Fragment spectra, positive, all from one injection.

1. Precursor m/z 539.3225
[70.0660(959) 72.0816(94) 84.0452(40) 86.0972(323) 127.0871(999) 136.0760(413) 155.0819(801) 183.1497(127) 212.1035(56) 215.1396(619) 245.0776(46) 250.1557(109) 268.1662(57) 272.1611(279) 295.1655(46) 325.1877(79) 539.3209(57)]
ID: [M+H]+ of C25H42N6O7; a weak lead is CCC(C)C(NC(=O)C1CCCN1C(=O)CN)C(=O)NCC(=O)N1CCCC1C(=O)NC(C(=O)O)C(C)C or something close to it. Likely class: Polypeptides. Observed at 4.1 min.
Possible structures for C25H42N6O7 [M+H]+ (probability): CCC(C)C(NC(=O)C1CCCN1C(=O)CN)C(=O)NCC(=O)N1CCCC1C(=O)NC(C(=O)O)C(C)C: 0.33 | CC(C)CC(NC(=O)C1CCCN1C(=O)CN)C(=O)NCC(=O)N1CCCC1C(=O)NC(C(=O)O)C(C)C (in silico): 0.05 | something else: 0.62
Annotated peaks: m/z 539.3209 precursor | m/z 325.1877 C15H25N4O4+ | m/z 295.1655 C15H23N2O4+ | m/z 272.1611 C12H22N3O4+ | m/z 268.1662 C13H22N3O3+ | m/z 250.1557 C13H20N3O2+ | m/z 245.0776 C9H13N2O6+ | m/z 215.1396 C10H19N2O3+ | m/z 212.1035 C9H14N3O3+ | m/z 183.1497 C10H19N2O+ | m/z 155.0819 C7H11N2O2+ | m/z 136.0760 C8H10NO+ | m/z 127.0871 C6H11N2O+ | m/z 86.0972 C5H12N+ | m/z 84.0452 C4H6NO+ | m/z 72.0816 C4H10N+ | m/z 70.0660 C4H8N+

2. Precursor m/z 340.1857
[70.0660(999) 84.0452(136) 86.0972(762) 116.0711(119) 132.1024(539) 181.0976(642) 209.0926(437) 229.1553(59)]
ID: [M+H]+ of C16H25N3O5; a weak lead is CCC(C)C(NC(=O)C1CCC(=O)N1)C(=O)N1CCCC1C(=O)O or something close to it. Observed at 4.3 min.
Possible structures for C16H25N3O5 [M+H]+ (probability): CCC(C)C(NC(=O)C1CCC(=O)N1)C(=O)N1CCCC1C(=O)O: 0.06 | CC(C)CC(NC(=O)C1CCCN1C(=O)C1CCC(=O)N1)C(=O)O (in silico): 0.03 | CCC(C)C(NC(=O)C1CCCN1C(=O)C1CCC(=O)N1)C(=O)O (in silico): 0.03 | something else: 0.88
Annotated peaks: m/z 229.1553 C11H21N2O3+ | m/z 209.0926 C10H13N2O3+ | m/z 181.0976 C9H13N2O2+ | m/z 132.1024 C6H14NO2+ | m/z 116.0711 C5H10NO2+ | m/z 86.0972 C5H12N+ | m/z 84.0452 C4H6NO+ | m/z 70.0660 C4H8N+

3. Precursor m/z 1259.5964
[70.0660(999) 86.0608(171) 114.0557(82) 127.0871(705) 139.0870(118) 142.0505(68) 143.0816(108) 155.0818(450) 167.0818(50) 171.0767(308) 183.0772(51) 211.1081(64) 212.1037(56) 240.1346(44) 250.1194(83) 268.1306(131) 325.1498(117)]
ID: Fragments with one fitting formula: 171.0767 C7H11N2O3+, 155.0818 C7H11N2O2+, 143.0816 C6H11N2O2+, 142.0505 C6H8NO3+, 139.0870 C7H11N2O+, 127.0871 C6H11N2O+, 114.0557 C5H8NO2+, 86.0608 C4H8NO+. Formula: undetermined. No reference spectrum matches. Observed at 4.1 min.

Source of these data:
Instrument: Q Exactive
Sample: extract: methanol-water 1:1; method: C18 reverse phase, positive ESI, Q Exactive; treatment: chemical mixture added; run type: medium control; time: 6 h
Study: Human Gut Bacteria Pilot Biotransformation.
Keywords: biotransformation, hamburger
Repository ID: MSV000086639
